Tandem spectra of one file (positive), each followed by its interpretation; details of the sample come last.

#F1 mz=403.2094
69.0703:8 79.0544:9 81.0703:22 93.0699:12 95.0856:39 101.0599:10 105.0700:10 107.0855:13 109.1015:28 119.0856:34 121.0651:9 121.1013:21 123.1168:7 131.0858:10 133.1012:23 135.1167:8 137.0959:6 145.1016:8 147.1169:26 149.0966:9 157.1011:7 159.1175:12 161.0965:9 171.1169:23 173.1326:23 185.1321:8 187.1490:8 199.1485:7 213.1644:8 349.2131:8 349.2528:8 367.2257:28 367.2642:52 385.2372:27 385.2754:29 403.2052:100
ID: By mass alone: 173.1326 C13H17+, 171.1169 C13H15+, 159.1175 C12H15+, 157.1011 C12H13+, 149.0966 C10H13O+, 147.1169 C11H15+, 145.1016 C11H13+, 137.0959 C9H13O+, 135.1167 C10H15+, 133.1012 C10H13+, 131.0858 C10H11+, 123.1168 C9H15+, 121.1013 C9H13+, 121.0651 C8H9O+, 119.0856 C9H11+, 109.1015 C8H13+, 107.0855 C8H11+, 105.0700 C8H9+, 101.0599 C5H9O2+, 95.0856 C7H11+, 93.0699 C7H9+, 81.0703 C6H9+, 79.0544 C6H7+, 69.0703 C5H9+. Elutes at 4.5 min.

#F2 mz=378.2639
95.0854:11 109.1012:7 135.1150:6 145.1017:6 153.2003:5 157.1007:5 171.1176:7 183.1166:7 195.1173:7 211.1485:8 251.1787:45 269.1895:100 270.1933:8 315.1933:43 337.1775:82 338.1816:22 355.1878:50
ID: Likely formula C22H32O4 ([M+NH4]+, ion C22H36NO4+). Elutes at 4.6 min.

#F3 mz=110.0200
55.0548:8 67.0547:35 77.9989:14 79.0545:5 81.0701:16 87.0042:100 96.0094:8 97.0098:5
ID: No confident match or formula. Elutes at 4.6 min.

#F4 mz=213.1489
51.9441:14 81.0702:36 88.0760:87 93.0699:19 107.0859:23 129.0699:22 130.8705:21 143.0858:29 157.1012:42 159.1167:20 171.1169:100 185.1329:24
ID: The ion is C12H21O3+. This scan alone may not settle the call. Elutes at 4.6 min.

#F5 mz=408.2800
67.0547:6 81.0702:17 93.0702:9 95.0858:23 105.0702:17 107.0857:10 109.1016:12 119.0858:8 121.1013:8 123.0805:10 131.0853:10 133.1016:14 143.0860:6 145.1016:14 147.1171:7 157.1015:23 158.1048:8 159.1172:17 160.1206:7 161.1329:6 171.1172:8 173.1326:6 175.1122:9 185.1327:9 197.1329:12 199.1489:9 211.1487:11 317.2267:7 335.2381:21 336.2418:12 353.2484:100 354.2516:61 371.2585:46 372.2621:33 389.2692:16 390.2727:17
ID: By mass alone: 173.1326 C13H17+, 171.1172 C13H15+, 161.1329 C12H17+, 159.1172 C12H15+, 157.1015 C12H13+, 147.1171 C11H15+, 145.1016 C11H13+, 143.0860 C11H11+, 133.1016 C10H13+, 131.0853 C10H11+, 123.0805 C8H11O+, 121.1013 C9H13+, 119.0858 C9H11+, 109.1016 C8H13+, 107.0857 C8H11+, 105.0702 C8H9+, 95.0858 C7H11+, 93.0702 C7H9+, 81.0702 C6H9+, 67.0547 C5H7+. Elutes at 4.5 min.

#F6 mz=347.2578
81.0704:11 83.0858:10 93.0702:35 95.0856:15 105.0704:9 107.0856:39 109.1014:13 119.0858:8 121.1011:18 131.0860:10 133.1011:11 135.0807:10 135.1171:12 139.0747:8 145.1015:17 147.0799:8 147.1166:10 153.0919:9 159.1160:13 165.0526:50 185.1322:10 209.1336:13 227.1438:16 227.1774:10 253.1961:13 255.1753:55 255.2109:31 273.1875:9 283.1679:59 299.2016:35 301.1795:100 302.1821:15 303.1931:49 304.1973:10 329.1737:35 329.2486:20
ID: Tentative composition C22H35O3+. Elutes at 4.5 min.

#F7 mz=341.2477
67.0549:4[C5H7+] 81.0702:15[C6H9+] 85.0650:6[C5H9O+] 91.9104:4 93.0700:6[C7H9+] 95.0855:15[C7H11+] 105.0703:6[C8H9+] 107.0857:17[C8H11+] 109.1013:15[C8H13+] 117.0701:4[C9H9+] 119.0857:21[C9H11+] 121.1010:16[C9H13+] 131.0861:8[C10H11+] 133.1013:9[C10H13+] 135.1170:6[C10H15+] 142.1009:4 145.1011:23[C11H13+ (C12H20O2 lost)] 147.1169:20[C11H15+ (C12H18O2 lost)] 157.1014:4[C12H13+ (C11H20O2 lost)] 159.1169:15[C12H15+ (C11H18O2 lost)] 161.1329:8[C12H17+ (C11H16O2 lost)] 171.1169:15[C13H15+ (C10H18O2 lost)] 173.1336:6[C13H17+ (C10H16O2 lost)] 183.1166:4[C14H15+ (C9H18O2 lost)] 185.1327:8[C14H17+ (C9H16O2 lost)] 187.1486:4[C14H19+ (C9H14O2 lost)] 199.1478:14[C15H19+ (C8H14O2 lost)] 211.1486:6[C16H19+ (C7H14O2 lost)] 213.1279:7[C15H17O+ (C8H16O lost)] 213.1640:16[C16H21+ (C7H12O2 lost)] 225.1648:4[C17H21+ (C6H12O2 lost)] 249.1632:6 300.1958:36 305.2243:6 323.2367:31[C23H31O+ (H2O lost)] 341.2478:100[precursor]
ID: The ion is C23H33O2+. Elutes at 4.5 min.
Ranked candidates for C23H36O4 [M+H-2H2O]+: 18% Nor-3k, 7a-COOH, CC(CC(=O)O)C1CCC2C3C(O)CC4CC(=O)CCC4(C)C3CCC12C | 11% CC12CCC(O)CC1CCC1C2CC(=O)C2(C)C(CCCC(=O)O)CCC12 | 10% CC(CCC(=O)O)C1CCC2C3CCC4CC(O)CCC4(C)C3CC3OC312 | 61% other

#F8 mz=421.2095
81.0701:4 95.0858:3 107.0852:3 121.1012:9[C9H13+] 123.1166:4 148.0732:4[C7H11NNaO+] 159.1174:3 190.0833:4 315.1677:100[C16H24N2NaO3+ (C7H6O lost)] 316.1718:10 421.2102:75[precursor]
ID: Likely formula C23H30N2O4 ([M+Na]+, ion C23H30N2NaO4+). Elutes at 4.6 min.

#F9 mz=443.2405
69.0704:3[C5H9+] 75.0263:2 81.0702:3[C6H9+] 93.0696:4[C7H9+] 95.0853:11[C7H11+] 99.0804:2[C6H11O+] 107.0856:11[C8H11+] 109.1011:9[C8H13+] 111.0808:2[C7H11O+] 119.0853:4[C9H11+] 121.1008:8[C9H13+] 123.0810:2[C8H11O+] 123.1168:3[C9H15+] 131.0852:3[C10H11+] 133.1007:3[C10H13+] 135.1165:7[C10H15+] 143.0857:2[C11H11+] 145.1008:3[C11H13+] 147.1164:4[C11H15+] 149.0957:3[C10H13O+] 157.1010:4[C12H13+] 159.1166:4[C12H15+] 161.1319:2[C12H17+] 165.1266:2[C11H17O+] 169.1013:2[C13H13+] 173.1327:2[C13H17+] 175.1482:3[C13H19+] 185.1326:4[C14H17+] 197.1328:3[C15H17+] 199.1471:2 201.1268:2[C14H17O+] 215.1428:2[C15H19O+] 227.1616:2[C11H24NaO3+] 313.2156:2[C21H29O2+ (C3H7NaO4 lost)] 425.2691:3 443.2384:100[precursor]
ID: Likely formula C24H36O6 ([M+Na]+, ion C24H36NaO6+). This scan alone may not settle the call. Elutes at 4.5 min.

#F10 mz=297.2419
67.0546:22[C5H7+] 69.0703:18[C5H9+] 81.0701:37[C6H9+] 85.1013:18[C6H13+] 91.0542:9[C7H7+] 93.0700:21[C7H9+] 95.0856:35[C7H11+] 107.0857:22[C8H11+ (C10H22O3 lost)] 109.1013:18[C8H13+ (C10H20O3 lost)] 113.0962:21[C7H13O+ (C11H20O2 lost)] 119.0857:10[C9H11+ (C9H22O3 lost)] 121.1012:17[C9H13+ (C9H20O3 lost)] 123.1168:11[C9H15+ (C9H18O3 lost)] 131.0856:25[C10H11+ (C8H22O3 lost)] 133.1012:18[C10H13+ (C8H20O3 lost)] 135.1170:9[C10H15+ (C8H18O3 lost)] 145.1013:83[C11H13+ (C7H20O3 lost)] 149.1327:12[C11H17+ (C7H16O3 lost)] 157.1013:18[C12H13+ (C6H20O3 lost)] 169.1011:12 171.1167:10 181.1008:12 183.1167:9 195.1170:65 209.1328:33 223.1488:16 236.1562:26 237.1635:8 251.1795:100 252.1826:12 261.2212:16[C18H29O+ (2 H2O lost)] 269.1543:9 269.1901:9 279.1771:9 279.2323:38[C18H31O2+ (H2O lost)] 282.1613:15
ID: The ion is C18H33O3+. Elutes at 4.6 min.

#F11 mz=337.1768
67.0545:4[C5H7+] 81.0701:7[C6H9+] 95.0858:7[C7H11+] 105.0700:6[C8H9+] 107.0861:5[C8H11+] 109.1009:4[C8H13+] 119.0850:4[C9H11+] 147.1174:5[C11H15+ (C9H11NaO3 lost)] 159.1172:5[C12H15+ (C8H11NaO3 lost)] 161.9385:5 185.1319:4[C14H17+ (C6H9NaO3 lost)] 240.2923:4 319.2402:8 330.3748:4 337.1759:100[precursor]
ID: Tentative composition C20H26NaO3+. This scan alone may not settle the call. Elutes at 4.6 min.
Ranked candidates for C20H26O3 [M+Na]+: 12% Estradiol acetate, CC(=O)Oc1ccc2c(c1)CCC1C2CCC2(C)C(O)CCC12 | 88% other

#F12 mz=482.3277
67.0546:4[C5H7+] 69.0703:4[C5H9+] 75.0266:100[C3H7S+] 81.0698:4 92.0531:24[C3H10NS+] 93.0698:4[C7H9+] 95.0858:9[C7H11+] 107.0852:12[C8H11+] 109.1012:8[C8H13+] 119.0859:5[C9H11+] 121.1014:8[C9H13+] 133.1012:13[C10H13+] 143.0869:4 145.1013:15[C11H13+] 157.1016:14[C12H13+] 159.1172:16[C12H15+] 171.1173:6[C13H15+] 173.1329:6[C13H17+] 174.0954:16[C8H16NOS+] 185.1328:5[C14H17+] 199.1489:7[C15H19+] 213.1631:6[C16H21+] 215.0581:4 223.1482:4[C17H19+] 251.1792:15[C19H23+] 253.1954:6[C19H25+] 279.2096:4 319.2417:6[C24H31+ (C3H17NO4S lost)] 337.2528:24[C24H33O+ (C3H15NO3S lost)] 393.2793:48 411.2905:45 428.2970:31 429.3016:33 445.0219:4 446.3080:22[C27H44NO2S+ (2 H2O lost)] 447.3069:6
ID: Tentative composition C27H48NO4S+. Elutes at 4.6 min.
Ranked candidates for C27H47NO4S [M+H]+: 23% CSCCNC(=O)CCC(C)C1CCC2C3C(O)C(O)C4CC(O)CCC4(C)C3CCC12C | 23% CSCCNC(=O)CCC(C)C1CCC2C3C(O)CC4CC(O)CCC4(C)C3CC(O)C12C | 54% other

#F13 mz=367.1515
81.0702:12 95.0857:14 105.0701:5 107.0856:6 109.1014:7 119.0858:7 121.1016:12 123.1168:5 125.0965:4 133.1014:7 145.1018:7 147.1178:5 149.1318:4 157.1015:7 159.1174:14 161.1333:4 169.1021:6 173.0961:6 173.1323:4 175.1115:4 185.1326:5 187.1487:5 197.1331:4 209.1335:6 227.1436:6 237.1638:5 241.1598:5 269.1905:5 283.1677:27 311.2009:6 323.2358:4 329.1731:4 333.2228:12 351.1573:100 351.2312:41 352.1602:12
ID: Tentative composition C20H24NaO5+. This ion alone may not settle the call. Elutes at 4.6 min.

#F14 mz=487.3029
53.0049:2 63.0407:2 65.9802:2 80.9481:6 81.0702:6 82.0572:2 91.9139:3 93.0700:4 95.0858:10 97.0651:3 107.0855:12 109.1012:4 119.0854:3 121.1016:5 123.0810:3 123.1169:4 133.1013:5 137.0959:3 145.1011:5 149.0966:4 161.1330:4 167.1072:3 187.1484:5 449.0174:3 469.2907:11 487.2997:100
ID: By mass alone: 167.1072 C10H15O2+, 161.1330 C12H17+, 149.0966 C10H13O+, 145.1011 C11H13+, 137.0959 C9H13O+, 133.1013 C10H13+, 123.1169 C9H15+, 123.0810 C8H11O+, 121.1016 C9H13+, 119.0854 C9H11+, 109.1012 C8H13+, 107.0855 C8H11+, 97.0651 C6H9O+, 95.0858 C7H11+, 93.0700 C7H9+, 81.0702 C6H9+. Tentative formulas, best first: C24H43N2O8+ (87% of fragment height). Elutes at 4.6 min.

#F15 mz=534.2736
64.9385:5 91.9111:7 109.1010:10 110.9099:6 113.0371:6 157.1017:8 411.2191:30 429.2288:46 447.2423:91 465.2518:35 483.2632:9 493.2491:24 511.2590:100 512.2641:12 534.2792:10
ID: By mass alone: 157.1017 C12H13+, 109.1010 C8H13+. Elutes at 4.5 min.

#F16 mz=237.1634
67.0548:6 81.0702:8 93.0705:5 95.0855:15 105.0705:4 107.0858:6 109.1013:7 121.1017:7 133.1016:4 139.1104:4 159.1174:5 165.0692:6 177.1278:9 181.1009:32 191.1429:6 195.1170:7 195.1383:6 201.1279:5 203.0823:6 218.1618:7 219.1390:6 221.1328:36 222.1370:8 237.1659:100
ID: Losses from the precursor: C3H6 to 195.1170, C4H8 to 181.1009, C6H6 to 159.1174. Tentative formulas, best first: C18H21+ (61% of fragment height). Under C18H21+: fragments: 221.1328 C17H17+, 195.1170 C15H15+, 181.1009 C14H13+, 165.0692 C13H9+, 159.1174 C12H15+, 133.1016 C10H13+, 121.1017 C9H13+, 109.1013 C8H13+, 107.0858 C8H11+, 105.0705 C8H9+, 95.0855 C7H11+, 93.0705 C7H9+, 81.0702 C6H9+, 67.0548 C5H7+. Elutes at 4.6 min.

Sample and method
Organism or sample type: Rattus norvegicus
MS platform: Q Exactive
Preparation in this study: Fecal extracts analysed by reversed-phase C18 LC-MS/MS on a Q Exactive in positive mode.
Treatment: control diet
Material: feces
Setting: normal light-dark cycle
Study: ONR Primary - Rat - fecal
Keywords: ONR, Stool, metabolomics, sleep, GNPS
